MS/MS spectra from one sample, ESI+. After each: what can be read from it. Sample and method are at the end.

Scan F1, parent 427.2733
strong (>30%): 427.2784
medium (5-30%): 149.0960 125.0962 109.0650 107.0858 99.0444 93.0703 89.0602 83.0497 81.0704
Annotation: Low-mass fragments fit 149.0960 C10H13O+, 109.0650 C7H9O+, 107.0858 C8H11+, 99.0444 C5H7O2+, 93.0703 C7H9+, 89.0602 C4H9O2+, 83.0497 C5H7O+, 81.0704 C6H9+. Often a marker: 89.0602 (polyethylene glycol unit); isomers are possible. No formula scored well. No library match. It comes off at 221 s.

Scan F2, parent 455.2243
strong (>30%): 455.2247 [C21H36NaO9+ (precursor)]
medium (5-30%): 267.1199 [C12H20NaO5+] 211.0939 [C9H16NaO4+] 189.1119 [C9H17O4+] 125.0961
weak (<5%): 268.1234 245.1378 [C12H21O5+] 212.0974 97.1016 [C7H13+] 89.0602 [C4H9O2+]
Annotation: Best ion formula, uncertain: C21H36NaO9+. It comes off at 238 s.

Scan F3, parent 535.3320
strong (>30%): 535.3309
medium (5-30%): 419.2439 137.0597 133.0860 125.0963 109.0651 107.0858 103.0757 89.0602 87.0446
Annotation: Low-mass fragments fit 109.0651 C7H9O+, 107.0858 C8H11+, 103.0757 C5H11O2+, 89.0602 C4H9O2+, 87.0446 C4H7O2+. Often a marker: 89.0602 (polyethylene glycol unit); isomers are possible. No formula scored well. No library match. It comes off at 231 s.

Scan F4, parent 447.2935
strong (>30%): 447.2924 [C21H44NaO8+ (precursor)]
weak (<5%): 215.1273 [C11H19O4+] 129.0547 [C6H9O3+] 125.0962 111.0443 [C6H7O2+] 107.0858 [C8H11+] 101.0601 [C5H9O2+] 99.0444 [C5H7O2+] 89.0602 [C4H9O2+] 83.0861 [C6H11+]
Annotation: Best ion formula, uncertain: C21H44NaO8+. This ion alone may not settle the call. Estimated probability 0.66. It comes off at 221 s.

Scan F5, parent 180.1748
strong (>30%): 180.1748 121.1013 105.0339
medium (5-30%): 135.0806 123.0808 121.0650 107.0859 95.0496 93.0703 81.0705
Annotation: The ion is C12H22N+. Possibly formed in the source. Much of the strong signal is not assigned to this ion. It comes off at 227 s.

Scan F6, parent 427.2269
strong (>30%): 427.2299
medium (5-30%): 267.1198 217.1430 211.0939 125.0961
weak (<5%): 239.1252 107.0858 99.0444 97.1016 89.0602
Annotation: Low-mass fragments fit 107.0858 C8H11+, 99.0444 C5H7O2+, 97.1016 C7H13+, 89.0602 C4H9O2+. Often a marker: 89.0602 (polyethylene glycol unit); isomers are possible. No formula scored well. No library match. It comes off at 228 s.

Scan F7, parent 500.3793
strong (>30%): 175.1328 [C9H19O3+] 117.0912 [C6H13O2+]
medium (5-30%): 483.3525 [C24H51O9+ (NH3 lost)] 291.2164 233.1745 [C12H25O4+] 176.1361 118.0945 115.0756 [C6H11O2+] 99.0808 [C6H11O+] 87.0558
Annotation: [M+NH4]+ of C24H50O9, probably PPG (8), CC(O)COC(C)COC(C)COC(C)COC(C)COC(C)COC(C)COC(C)CO. Estimated probability 0.76. It comes off at 235 s.
Possible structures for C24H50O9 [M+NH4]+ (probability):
- PPG (8), CC(O)COC(C)COC(C)COC(C)COC(C)COC(C)COC(C)COC(C)CO 0.76
- OCCCOCCCOCCCOCCCOCCCOCCCOCCCOCCCO 0.05
- CC(O)COC(C)COC(C)COC(C)COCC(C)OCC(C)OCC(C)OCC(C)O 0.04
- not listed 0.15

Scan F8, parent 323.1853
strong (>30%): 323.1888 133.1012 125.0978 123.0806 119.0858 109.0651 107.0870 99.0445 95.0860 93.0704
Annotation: Low-mass fragments fit 123.0806 C8H11O+, 119.0858 C9H11+, 109.0651 C7H9O+, 99.0445 C5H7O2+, 95.0860 C7H11+, 93.0704 C7H9+. No formula scored well. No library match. It comes off at 232 s.

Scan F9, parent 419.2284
strong (>30%): 401.2169 [C20H33O8+ (H2O lost)] 245.1380 [C12H21O5+] 227.1275 [C12H19O4+] 213.1119 [C11H17O4+] 189.1120 [C9H17O4+] 175.0965 [C8H15O4+] 125.0961 111.0807 [C7H11O+] 97.1016 [C7H13+] 83.0861 [C6H11+]
Annotation: Best ion formula, uncertain: C20H35O9+. It comes off at 230 s.

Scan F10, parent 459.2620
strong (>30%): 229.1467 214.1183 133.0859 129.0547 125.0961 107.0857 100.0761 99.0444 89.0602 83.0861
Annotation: Low-mass fragments fit 129.0547 C6H9O3+, 107.0857 C8H11+, 100.0761 C5H10NO+, 99.0444 C5H7O2+, 89.0602 C4H9O2+, 83.0861 C6H11+. Often a marker: 89.0602 (polyethylene glycol unit); isomers are possible. No formula scored well. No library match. It comes off at 234 s.

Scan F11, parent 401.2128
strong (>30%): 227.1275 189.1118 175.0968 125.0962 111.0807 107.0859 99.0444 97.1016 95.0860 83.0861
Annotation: Low-mass fragments fit 111.0807 C7H11O+, 107.0859 C8H11+, 99.0444 C5H7O2+, 97.1016 C7H13+, 95.0860 C7H11+, 83.0861 C6H11+. No formula scored well. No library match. It comes off at 232 s.

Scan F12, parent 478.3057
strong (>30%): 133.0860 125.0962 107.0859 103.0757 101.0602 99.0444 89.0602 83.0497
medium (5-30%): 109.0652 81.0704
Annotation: Low-mass fragments fit 109.0652 C7H9O+, 107.0859 C8H11+, 103.0757 C5H11O2+, 101.0602 C5H9O2+, 99.0444 C5H7O2+, 89.0602 C4H9O2+, 83.0497 C5H7O+, 81.0704 C6H9+. Often a marker: 89.0602 (polyethylene glycol unit); isomers are possible. No formula scored well. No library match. It comes off at 239 s.

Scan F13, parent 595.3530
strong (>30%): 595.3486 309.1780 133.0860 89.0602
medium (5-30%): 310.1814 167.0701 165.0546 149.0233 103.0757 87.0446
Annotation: Low-mass fragments fit 103.0757 C5H11O2+, 89.0602 C4H9O2+, 87.0446 C4H7O2+. Often a marker: 89.0602 (polyethylene glycol unit); isomers are possible. No formula scored well. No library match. It comes off at 221 s.

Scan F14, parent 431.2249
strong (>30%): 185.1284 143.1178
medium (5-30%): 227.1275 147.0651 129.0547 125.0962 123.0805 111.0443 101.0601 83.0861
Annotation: Low-mass fragments fit 143.1178 C7H15N2O+, 129.0547 C6H9O3+, 123.0805 C8H11O+, 111.0443 C6H7O2+, 101.0601 C5H9O2+, 83.0861 C6H11+. Candidate ion formulas, none certain: C17H31N6O7+ (96% of fragment height). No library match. It comes off at 225 s.

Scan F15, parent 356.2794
strong (>30%): 356.2791 [C20H38NO4+ (precursor)]
medium (5-30%): 211.1326 [C12H19O3+] 147.0650 [C6H11O4+] 140.1432 129.0546 [C6H9O3+] 123.1169 [C9H15+] 111.0443 [C6H7O2+] 101.0600 [C5H9O2+] 83.0860 [C6H11+] 81.0704 [C6H9+]
Annotation: Best ion formula, uncertain: C20H38NO4+. This scan alone may not settle the call. Estimated probability 0.83. It comes off at 235 s.

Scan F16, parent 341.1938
strong (>30%): 341.1931 [C16H30NaO6+ (precursor)]
medium (5-30%): 215.1276 [C11H19O4+] 129.0547 [C6H9O3+] 111.0443 [C6H7O2+] 101.0601 [C5H9O2+]
weak (<5%): 181.0495 147.0651 [C6H11O4+] 83.0861 [C6H11+] 83.0496 [C5H7O+]
Annotation: Likely formula C16H30O6 ([M+Na]+, ion C16H30NaO6+). Likely class: Fatty Acyls. This ion alone may not settle the call. Estimated probability 0.87. It comes off at 226 s.

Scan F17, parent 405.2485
strong (>30%): 387.2374 [C20H35O7+ (H2O lost)] 245.1380 [C12H21O5+] 227.1275 [C12H19O4+] 217.1432 [C11H21O4+] 189.1120 [C9H17O4+] 125.0962 97.1016 [C7H13+]
medium (5-30%): 171.1014 [C9H15O3+] 107.0858 [C8H11+] 83.0861 [C6H11+]
Annotation: Best ion formula, uncertain: C20H37O8+. It comes off at 229 s.

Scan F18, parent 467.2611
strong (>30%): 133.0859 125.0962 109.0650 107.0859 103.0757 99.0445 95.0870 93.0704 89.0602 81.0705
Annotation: Low-mass fragments fit 109.0650 C7H9O+, 107.0859 C8H11+, 103.0757 C5H11O2+, 99.0445 C5H7O2+, 93.0704 C7H9+, 89.0602 C4H9O2+, 81.0705 C6H9+. Often a marker: 89.0602 (polyethylene glycol unit); isomers are possible. Candidate ion formulas, none certain: C23H40NaO8+ (82% of fragment height). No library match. It comes off at 239 s.

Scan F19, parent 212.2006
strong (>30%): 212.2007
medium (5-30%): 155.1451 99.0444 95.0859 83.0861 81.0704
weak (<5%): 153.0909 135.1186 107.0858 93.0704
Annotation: Likely formula C13H25NO ([M+H]+, ion C13H26NO+). It comes off at 220 s.

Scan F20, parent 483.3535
strong (>30%): 175.1328 [C9H19O3+] 117.0912 [C6H13O2+]
medium (5-30%): 447.3467 233.1743 [C12H25O4+] 123.0418 118.0944 115.0755 [C6H11O2+] 99.0808 [C6H11O+] 89.0602 [C4H9O2+]
weak (<5%): 133.0861
Annotation: [M+H]+ of C24H50O9; probably PPG (8), CC(O)COC(C)COC(C)COC(C)COC(C)COC(C)COC(C)COC(C)CO or a near isomer. Estimated probability 0.88. It comes off at 236 s.
Possible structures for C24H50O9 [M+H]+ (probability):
- PPG (8), CC(O)COC(C)COC(C)COC(C)COC(C)COC(C)COC(C)COC(C)CO 0.32
- CC(O)COC(C)COC(C)COC(C)COCC(C)OCC(C)OCC(C)OCC(C)O 0.06
- not listed 0.62

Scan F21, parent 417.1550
strong (>30%): 181.0494 [C9H9O4+] 167.0701 [C9H11O3+]
medium (5-30%): 417.1598 [C22H25O8+ (precursor)] 191.0702 [C11H11O3+] 173.0621 107.0859 [C8H11+] 99.0444 [C5H7O2+] 95.0860 [C7H11+] 89.0601 [C4H9O2+] 81.0704 [C6H9+]
Annotation: Likely formula C22H24O8 ([M+H]+, ion C22H25O8+). Estimated probability 0.77. It comes off at 234 s.
Possible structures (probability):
- COc1cc(C2OCC3C(c4cc(OC)c5c(c4)OCO5)OCC23)cc(OC)c1O as [M+H]+ 0.07
- COc1cc(C2OCC3C(c4cc(OC)c(O)c(OC)c4)OCC23)cc(C=O)c1O as [M+H]+ 0.04
- Ciwujiatone, COc1cc(C(=O)C2COC(c3cc(OC)c(O)c(OC)c3)C2CO)cc(OC)c1O as [M+H-H2O]+ 0.04
- 1-Acetoxypinoresinol, COc1cc(C2OCC3(OC(C)=O)C(c4ccc(O)c(OC)c4)OCC23)ccc1O as [M+H]+ 0.04
- not listed 0.81

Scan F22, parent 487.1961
strong (>30%): 325.1431 [C20H21O4+] 255.1486 87.0558
medium (5-30%): 326.1465 215.1274 [C11H19O4+] 177.0545 [C10H9O3+] 133.0859 133.0648 [C9H9O+] 107.0494 [C7H7O+] 89.0602 [C4H9O2+]
Annotation: Best ion formula, uncertain: C26H31O9+. Estimated probability 0.75. It comes off at 223 s.

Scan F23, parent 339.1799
strong (>30%): 129.0546 [C6H9O3+] 111.0443 [C6H7O2+]
medium (5-30%): 221.0806 [C12H13O4+] 211.1324 [C12H19O3+] 175.0752 [C11H11O2+] 147.0652 [C6H11O4+] 112.0476 101.0600 [C5H9O2+] 83.0861 [C6H11+] 83.0497 [C5H7O+]
Annotation: Best ion formula, uncertain: C18H27O6+. Estimated probability 0.79. It comes off at 236 s.

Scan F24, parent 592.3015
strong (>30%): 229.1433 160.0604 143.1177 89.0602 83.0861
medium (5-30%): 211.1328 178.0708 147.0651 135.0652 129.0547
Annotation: Low-mass fragments fit 143.1177 C7H15N2O+, 129.0547 C6H9O3+, 89.0602 C4H9O2+, 83.0861 C6H11+. Often a marker: 89.0602 (polyethylene glycol unit); isomers are possible. Candidate ion formulas, none certain: C33H42N3O7+ (93% of fragment height). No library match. It comes off at 238 s.

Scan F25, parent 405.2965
strong (>30%): 287.1961 [C14H27N2O4+] 143.1178 [C7H15N2O+] 119.1068 [C6H15O2+] 101.0964 [C6H13O+] 83.0861 [C6H11+]
medium (5-30%): 288.1993 261.2169 [C13H29N2O3+] 243.2065 [C13H27N2O2+] 126.0915 [C7H12NO+] 100.1124 [C6H14N+]
Annotation: Best ion formula, uncertain: C20H41N2O6+. This ion alone may not settle the call. Estimated probability 0.58. It comes off at 223 s.

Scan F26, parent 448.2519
strong (>30%): 413.2164 [C21H33O8+ (H2O + NH3 lost)] 245.1380 [C12H21O5+] 227.1275 [C12H19O4+] 189.1120 [C9H17O4+] 125.0962 123.0806 [C8H11O+]
medium (5-30%): 243.1223 [C12H19O5+] 228.1307 187.0965 [C9H15O4+] 89.0602 [C4H9O2+]
Annotation: Best ion formula, uncertain: C21H38NO9+. It comes off at 228 s.

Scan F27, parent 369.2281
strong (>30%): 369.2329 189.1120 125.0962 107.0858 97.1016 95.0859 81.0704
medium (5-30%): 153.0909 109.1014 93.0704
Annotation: Low-mass fragments fit 109.1014 C8H13+, 107.0858 C8H11+, 97.1016 C7H13+, 95.0859 C7H11+, 93.0704 C7H9+, 81.0704 C6H9+. Candidate ion formulas, none certain: C20H33O6+ (92% of fragment height). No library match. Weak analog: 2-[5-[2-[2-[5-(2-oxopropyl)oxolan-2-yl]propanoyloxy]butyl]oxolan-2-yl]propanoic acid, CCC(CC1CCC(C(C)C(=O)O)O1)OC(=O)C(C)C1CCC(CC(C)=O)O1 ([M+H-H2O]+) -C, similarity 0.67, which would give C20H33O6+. It comes off at 230 s.

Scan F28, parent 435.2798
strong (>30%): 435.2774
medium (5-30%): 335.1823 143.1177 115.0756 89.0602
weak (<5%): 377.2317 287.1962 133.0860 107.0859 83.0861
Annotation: Low-mass fragments fit 143.1177 C7H15N2O+, 115.0756 C6H11O2+, 107.0859 C8H11+, 89.0602 C4H9O2+, 83.0861 C6H11+. Often a marker: 89.0602 (polyethylene glycol unit); isomers are possible. Candidate ion formulas, none certain: C19H39N4O7+ (95% of fragment height). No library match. It comes off at 221 s.

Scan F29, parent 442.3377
strong (>30%): 175.1328 [C9H19O3+] 117.0912 [C6H13O2+] 103.0757 [C5H11O2+] 89.0602 [C4H9O2+]
medium (5-30%): 153.0908 [C9H13O2+] 133.0860 125.0962 115.0756 [C6H11O2+] 107.0870 99.0444 [C5H7O2+]
Annotation: [M+NH4]+ of C21H44O8; probably PPG (7), CC(O)COC(C)COC(C)COC(C)COC(C)COC(C)COC(C)CO or a near isomer. Estimated probability 0.77. It comes off at 222 s.
Possible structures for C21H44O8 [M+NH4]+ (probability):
- PPG (7), CC(O)COC(C)COC(C)COC(C)COC(C)COC(C)COC(C)CO 0.42
- OCCCOCCCOCCCOCCCOCCCOCCCOCCCO 0.10
- CC(O)COCC(C)OCC(C)OCC(C)OCC(C)OCC(C)OCC(C)O 0.07
- not listed 0.41

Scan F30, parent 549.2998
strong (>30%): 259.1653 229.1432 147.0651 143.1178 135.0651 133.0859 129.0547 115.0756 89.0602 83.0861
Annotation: Low-mass fragments fit 143.1178 C7H15N2O+, 129.0547 C6H9O3+, 115.0756 C6H11O2+, 89.0602 C4H9O2+, 83.0861 C6H11+. Often a marker: 89.0602 (polyethylene glycol unit); isomers are possible. Candidate ion formulas, none certain: C29H45N2O6S+ (92% of fragment height). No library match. It comes off at 233 s.

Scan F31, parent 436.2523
strong (>30%): 402.2198 401.2173 [C20H33O8+ (H2O + NH3 lost)] 245.1421 227.1273 [C12H19O4+] 213.1152 [C14H15NO+•] 189.1121 [C9H17O4+] 175.0989 [C11H13NO+•] 125.0962 89.0602 [C4H9O2+] 83.0861 [C6H11+]
Annotation: Best ion formula, uncertain: C20H38NO9+. Estimated probability 0.85. It comes off at 232 s.

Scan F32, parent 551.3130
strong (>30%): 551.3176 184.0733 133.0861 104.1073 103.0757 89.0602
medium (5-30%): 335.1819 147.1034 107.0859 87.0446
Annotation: Low-mass fragments fit 107.0859 C8H11+, 104.1073 C5H14NO+, 103.0757 C5H11O2+, 89.0602 C4H9O2+, 87.0446 C4H7O2+. Often a marker: 104.1073 (choline), 89.0602 (polyethylene glycol unit); isomers are possible. No formula scored well. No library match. It comes off at 240 s.

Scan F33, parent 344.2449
strong (>30%): 174.0760 [C7H12NO4+] 156.0654 [C7H10NO3+] 95.0860 [C7H11+] 81.0705 [C6H9+]
medium (5-30%): 128.0707 [C6H10NO2+] 110.0603 [C6H8NO+] 109.1015 [C8H13+] 107.0858 [C8H11+] 99.0445 [C5H7O2+] 93.0703 [C7H9+]
Annotation: Likely formula C18H33NO5 ([M+H]+, ion C18H34NO5+). Estimated probability 0.75. It comes off at 240 s.

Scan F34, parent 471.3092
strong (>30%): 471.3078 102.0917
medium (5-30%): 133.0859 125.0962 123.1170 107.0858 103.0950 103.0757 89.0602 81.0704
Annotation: Low-mass fragments fit 123.1170 C9H15+, 107.0858 C8H11+, 103.0757 C5H11O2+, 102.0917 C5H12NO+, 89.0602 C4H9O2+, 81.0704 C6H9+. No formula scored well. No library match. It comes off at 233 s.

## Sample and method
Listed for the study as a whole: Homo sapiens, environmental samples
Acquired on: Orbitrap (Q-Exactive)
Preparation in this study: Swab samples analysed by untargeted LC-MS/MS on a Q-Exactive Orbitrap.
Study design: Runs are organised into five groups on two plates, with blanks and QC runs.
Material: swab
Accession: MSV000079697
